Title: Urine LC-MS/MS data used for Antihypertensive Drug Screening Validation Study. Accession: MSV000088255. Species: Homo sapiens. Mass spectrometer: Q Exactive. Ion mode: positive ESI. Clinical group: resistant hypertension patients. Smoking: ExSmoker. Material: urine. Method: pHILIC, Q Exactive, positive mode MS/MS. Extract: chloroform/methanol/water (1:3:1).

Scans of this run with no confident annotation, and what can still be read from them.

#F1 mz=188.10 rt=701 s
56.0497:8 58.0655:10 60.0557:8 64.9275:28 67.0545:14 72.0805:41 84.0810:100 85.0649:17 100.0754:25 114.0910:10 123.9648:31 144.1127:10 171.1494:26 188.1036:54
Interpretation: Small ions: 58.0655 C3H8N+.

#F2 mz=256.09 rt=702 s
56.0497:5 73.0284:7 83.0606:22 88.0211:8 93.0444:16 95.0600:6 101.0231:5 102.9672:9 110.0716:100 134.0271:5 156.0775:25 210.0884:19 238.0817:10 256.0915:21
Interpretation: Small ions: 110.0716 C5H8N3+, 101.0231 C4H5O3+, 95.0600 C5H7N2+, 93.0444 C5H5N2+, 83.0606 C4H7N2+, 73.0284 C3H5O2+. Often a marker: 110.0716 (histidine immonium); isomers are possible.

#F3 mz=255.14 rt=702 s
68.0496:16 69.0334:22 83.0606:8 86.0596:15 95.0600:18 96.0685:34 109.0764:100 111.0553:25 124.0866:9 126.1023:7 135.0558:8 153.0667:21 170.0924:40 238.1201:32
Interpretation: Small ions: 126.1023 C6H12N3+, 124.0866 C6H10N3+, 69.0334 C4H5O+.

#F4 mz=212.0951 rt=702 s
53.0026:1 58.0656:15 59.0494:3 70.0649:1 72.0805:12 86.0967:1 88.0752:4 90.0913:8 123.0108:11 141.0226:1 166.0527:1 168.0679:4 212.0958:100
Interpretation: Small ions: 90.0913 C4H12NO+, 88.0752 C4H10NO+, 72.0805 C4H10N+, 70.0649 C4H8N+, 59.0494 C3H7O+, 58.0656 C3H8N+.

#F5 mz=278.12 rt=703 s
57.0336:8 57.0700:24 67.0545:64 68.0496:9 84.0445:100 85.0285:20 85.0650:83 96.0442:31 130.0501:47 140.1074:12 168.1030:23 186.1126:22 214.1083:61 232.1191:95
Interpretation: Small ions: 140.1074 C8H14NO+, 96.0442 C5H6NO+, 85.0650 C5H9O+, 85.0285 C4H5O2+, 84.0445 C4H6NO+, 68.0496 C4H6N+, 67.0545 C5H7+, 57.0700 C4H9+, 57.0336 C3H5O+. Often a marker: 84.0445 (glutamate or glutamine fragment); isomers are possible.

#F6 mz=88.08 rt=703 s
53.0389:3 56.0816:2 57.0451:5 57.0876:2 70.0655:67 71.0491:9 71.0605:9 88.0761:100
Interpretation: Unknown.

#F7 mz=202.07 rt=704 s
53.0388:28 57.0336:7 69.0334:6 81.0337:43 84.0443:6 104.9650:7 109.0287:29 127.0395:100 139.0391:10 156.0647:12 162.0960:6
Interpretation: Small ions: 139.0391 C7H7O3+, 127.0395 C6H7O3+, 109.0287 C6H5O2+, 84.0443 C4H6NO+, 81.0337 C5H5O+, 69.0334 C4H5O+, 57.0336 C3H5O+, 53.0388 C4H5+.

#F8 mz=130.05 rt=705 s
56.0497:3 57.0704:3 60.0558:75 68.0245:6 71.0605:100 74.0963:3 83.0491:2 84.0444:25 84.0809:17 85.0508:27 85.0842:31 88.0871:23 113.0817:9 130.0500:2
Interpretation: Small ions: 84.0444 C4H6NO+, 68.0245 C2H2N3+. Often a marker: 84.0444 (glutamate or glutamine fragment); isomers are possible.

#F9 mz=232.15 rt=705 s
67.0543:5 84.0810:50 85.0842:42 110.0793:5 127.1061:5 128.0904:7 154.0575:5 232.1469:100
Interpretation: Small ions: 84.0810 C5H10N+. Often a marker: 84.0810 (lysine or pipecolate immonium); isomers are possible.

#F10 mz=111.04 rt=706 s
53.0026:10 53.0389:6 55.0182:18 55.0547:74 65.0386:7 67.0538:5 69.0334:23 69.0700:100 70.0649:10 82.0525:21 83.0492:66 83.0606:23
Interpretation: Unassigned.

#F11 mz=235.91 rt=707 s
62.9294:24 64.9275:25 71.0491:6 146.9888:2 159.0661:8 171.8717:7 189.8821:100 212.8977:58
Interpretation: Reads as inorganic or metal-containing ion. Estimated probability 0.80.

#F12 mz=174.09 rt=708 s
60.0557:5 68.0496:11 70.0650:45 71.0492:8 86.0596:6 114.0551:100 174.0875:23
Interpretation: Small ions: 86.0596 C4H8NO+, 71.0492 C4H7O+, 70.0650 C4H8N+, 68.0496 C4H6N+. Often a marker: 70.0650 (proline immonium); isomers are possible.

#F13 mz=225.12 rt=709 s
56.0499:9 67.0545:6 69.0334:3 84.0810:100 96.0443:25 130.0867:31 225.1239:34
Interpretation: Small ions: 130.0867 C6H12NO2+, 84.0810 C5H10N+, 67.0545 C5H7+, 56.0499 C3H6N+. Often a marker: 84.0810 (lysine or pipecolate immonium); isomers are possible.

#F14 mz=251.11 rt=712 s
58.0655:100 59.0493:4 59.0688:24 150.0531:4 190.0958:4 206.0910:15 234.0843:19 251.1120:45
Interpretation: Small ions: 58.0655 C3H8N+.

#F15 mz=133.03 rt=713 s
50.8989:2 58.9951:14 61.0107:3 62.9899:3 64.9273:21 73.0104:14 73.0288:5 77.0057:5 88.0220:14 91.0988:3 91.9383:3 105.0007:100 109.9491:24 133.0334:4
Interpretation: Probably not a sample metabolite as such: aluminium adduct ion, AlCH6N4O2+. Estimated probability 0.51.

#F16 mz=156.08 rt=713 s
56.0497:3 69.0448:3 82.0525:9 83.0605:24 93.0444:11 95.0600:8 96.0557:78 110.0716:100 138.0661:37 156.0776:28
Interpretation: No confident match or formula.

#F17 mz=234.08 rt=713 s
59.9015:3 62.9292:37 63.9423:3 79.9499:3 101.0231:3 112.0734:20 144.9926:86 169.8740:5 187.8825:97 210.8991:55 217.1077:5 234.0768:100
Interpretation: Reads as inorganic or metal-containing ion. Estimated probability 0.80.

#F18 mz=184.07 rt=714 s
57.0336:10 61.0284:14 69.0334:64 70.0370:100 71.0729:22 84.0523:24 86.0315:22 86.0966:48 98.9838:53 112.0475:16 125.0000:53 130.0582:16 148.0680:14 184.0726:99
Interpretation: Small ions: 69.0334 C4H5O+, 61.0284 C2H5O2+, 57.0336 C3H5O+.

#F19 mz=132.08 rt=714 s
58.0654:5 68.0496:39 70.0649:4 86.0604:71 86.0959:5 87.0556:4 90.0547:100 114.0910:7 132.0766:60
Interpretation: Small ions: 68.0496 C4H6N+, 58.0654 C3H8N+.

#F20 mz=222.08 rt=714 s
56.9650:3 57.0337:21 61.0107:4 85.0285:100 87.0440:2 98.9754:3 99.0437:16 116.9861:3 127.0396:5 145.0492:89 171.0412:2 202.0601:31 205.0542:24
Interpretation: Small ions: 99.0437 C5H7O2+, 85.0285 C4H5O2+, 57.0337 C3H5O+.

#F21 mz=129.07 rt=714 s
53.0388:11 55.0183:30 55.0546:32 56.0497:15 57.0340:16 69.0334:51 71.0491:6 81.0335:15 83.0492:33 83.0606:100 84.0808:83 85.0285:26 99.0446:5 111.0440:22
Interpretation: No confident match or formula.

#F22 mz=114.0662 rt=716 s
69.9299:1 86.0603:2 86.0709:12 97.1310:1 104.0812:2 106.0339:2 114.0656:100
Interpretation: Small ions: 86.0709 C3H8N3+, 86.0603 C4H8NO+.

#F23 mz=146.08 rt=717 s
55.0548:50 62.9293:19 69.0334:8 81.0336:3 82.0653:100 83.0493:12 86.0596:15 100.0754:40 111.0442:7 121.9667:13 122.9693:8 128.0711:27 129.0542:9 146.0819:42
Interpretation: Small ions: 129.0542 C6H9O3+, 128.0711 C6H10NO2+, 100.0754 C5H10NO+, 86.0596 C4H8NO+, 83.0493 C5H7O+, 82.0653 C5H8N+, 69.0334 C4H5O+.

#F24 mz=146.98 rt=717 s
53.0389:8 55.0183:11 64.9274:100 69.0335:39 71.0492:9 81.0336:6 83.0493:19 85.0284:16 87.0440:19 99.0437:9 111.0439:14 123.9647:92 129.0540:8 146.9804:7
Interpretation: Reads as inorganic or metal-containing ion. This scan alone may not settle the call. Estimated probability 0.78.

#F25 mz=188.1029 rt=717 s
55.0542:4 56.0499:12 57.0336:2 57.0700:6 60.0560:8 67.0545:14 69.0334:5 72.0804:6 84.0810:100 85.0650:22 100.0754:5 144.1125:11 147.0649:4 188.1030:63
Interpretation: Small ions: 100.0754 C5H10NO+, 85.0650 C5H9O+, 84.0810 C5H10N+, 72.0804 C4H10N+, 69.0334 C4H5O+, 67.0545 C5H7+, 57.0700 C4H9+, 56.0499 C3H6N+. Often a marker: 84.0810 (lysine or pipecolate immonium); isomers are possible.

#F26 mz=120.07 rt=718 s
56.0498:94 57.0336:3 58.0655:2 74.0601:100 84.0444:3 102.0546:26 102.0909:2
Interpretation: No confident match or formula.

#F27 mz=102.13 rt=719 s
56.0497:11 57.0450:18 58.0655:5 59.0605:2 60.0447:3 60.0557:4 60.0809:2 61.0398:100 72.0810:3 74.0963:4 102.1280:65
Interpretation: Unknown.

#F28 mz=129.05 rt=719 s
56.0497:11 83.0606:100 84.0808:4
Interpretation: Small ions: 83.0606 C4H7N2+, 56.0497 C3H6N+.

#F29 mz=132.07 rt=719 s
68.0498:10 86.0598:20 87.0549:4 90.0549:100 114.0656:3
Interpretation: Unassigned.
